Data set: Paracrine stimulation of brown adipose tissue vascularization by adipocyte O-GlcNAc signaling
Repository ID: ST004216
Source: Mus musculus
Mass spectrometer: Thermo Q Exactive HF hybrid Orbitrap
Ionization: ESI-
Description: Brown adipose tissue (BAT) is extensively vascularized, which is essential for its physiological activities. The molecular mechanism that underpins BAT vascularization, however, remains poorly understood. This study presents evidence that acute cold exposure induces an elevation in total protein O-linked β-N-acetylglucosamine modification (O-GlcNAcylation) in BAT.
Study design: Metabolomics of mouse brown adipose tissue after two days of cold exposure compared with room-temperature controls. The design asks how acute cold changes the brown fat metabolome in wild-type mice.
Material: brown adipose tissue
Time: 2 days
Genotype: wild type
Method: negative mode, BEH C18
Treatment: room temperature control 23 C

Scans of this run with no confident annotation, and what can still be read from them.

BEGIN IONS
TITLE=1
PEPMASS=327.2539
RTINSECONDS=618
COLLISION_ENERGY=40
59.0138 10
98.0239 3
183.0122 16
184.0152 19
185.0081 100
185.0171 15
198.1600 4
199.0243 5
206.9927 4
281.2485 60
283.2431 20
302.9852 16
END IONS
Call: Ion formula probably C19H35O4-.

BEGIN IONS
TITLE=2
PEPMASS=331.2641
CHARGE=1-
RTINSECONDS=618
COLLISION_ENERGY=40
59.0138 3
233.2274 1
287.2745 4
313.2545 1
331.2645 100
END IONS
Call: Ion C22H35O2-, likely [M-H]- of C22H36O2; structure open. Likely class: Fatty Acyls.
Assigned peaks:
59.0138 C2H3O2-
233.2274 C17H29- (C5H6O2 lost)
287.2745 C21H35- (CO2 lost)
313.2545 C22H33O- (H2O lost)
331.2645 C22H35O2- (precursor)

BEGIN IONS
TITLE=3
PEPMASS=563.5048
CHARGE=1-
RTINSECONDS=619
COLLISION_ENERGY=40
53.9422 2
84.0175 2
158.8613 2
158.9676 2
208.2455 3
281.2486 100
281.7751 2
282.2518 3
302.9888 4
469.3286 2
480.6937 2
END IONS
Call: Ion formula C36H67O4-; adduct and structure open. A better scan would help confirm this.
Assigned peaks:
281.2486 C18H33O2-

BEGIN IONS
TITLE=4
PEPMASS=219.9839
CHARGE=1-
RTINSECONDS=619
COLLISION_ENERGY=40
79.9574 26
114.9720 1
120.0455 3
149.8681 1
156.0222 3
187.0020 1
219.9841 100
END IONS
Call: Candidate ion formulas, none certain: C7H7ClNO3S- (score 0.30, explains 71%).

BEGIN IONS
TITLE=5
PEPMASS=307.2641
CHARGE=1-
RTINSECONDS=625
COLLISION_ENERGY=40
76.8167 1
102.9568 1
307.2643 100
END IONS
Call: Ion formula C20H35O2-; adduct and structure open. A better scan would help confirm this.

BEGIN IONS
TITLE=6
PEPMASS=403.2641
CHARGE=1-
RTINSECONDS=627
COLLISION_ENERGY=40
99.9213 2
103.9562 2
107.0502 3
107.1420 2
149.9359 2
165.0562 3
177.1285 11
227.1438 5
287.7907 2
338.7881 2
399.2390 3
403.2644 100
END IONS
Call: Ion C28H35O2-, likely [M-H]- of C28H36O2; structure open. A better scan would help confirm this.
Assigned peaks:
107.0502 C7H7O-
177.1285 C12H17O-
227.1438 C16H19O- (C12H16O lost)
403.2644 C28H35O2- (precursor)

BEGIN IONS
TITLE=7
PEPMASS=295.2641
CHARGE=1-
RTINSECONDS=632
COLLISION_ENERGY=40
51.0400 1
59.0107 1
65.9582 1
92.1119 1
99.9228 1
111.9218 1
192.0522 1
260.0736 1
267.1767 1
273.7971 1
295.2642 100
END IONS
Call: Ion formula probably C19H35O2-. A better scan would help confirm this.

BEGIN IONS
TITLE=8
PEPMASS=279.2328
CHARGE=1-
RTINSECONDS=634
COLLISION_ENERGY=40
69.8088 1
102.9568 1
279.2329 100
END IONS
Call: Ion formula C18H31O2-; adduct and structure open. A better scan would help confirm this.
